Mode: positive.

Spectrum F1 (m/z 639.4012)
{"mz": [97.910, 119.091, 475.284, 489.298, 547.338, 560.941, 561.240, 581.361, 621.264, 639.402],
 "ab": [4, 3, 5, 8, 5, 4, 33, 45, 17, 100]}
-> Likely formula C40H56O5 ([M+Na]+, ion C40H56NaO5+). This ion alone may not settle the call. Confidence 0.82. It comes off at 339 s.
Peak assignments: 547.338 C33H48NaO5+ loss of C7H8 | 639.402 C40H56NaO5+ (precursor)

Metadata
Source: Cucumis melo (melon)
MS platform: Q Exactive
Study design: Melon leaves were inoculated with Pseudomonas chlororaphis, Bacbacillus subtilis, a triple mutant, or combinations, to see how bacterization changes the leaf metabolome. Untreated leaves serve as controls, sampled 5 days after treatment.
Treatment: Bacillus subtilis triple mutant alone
Material: leaves
Time: 5 days
Study: bacterized leaves
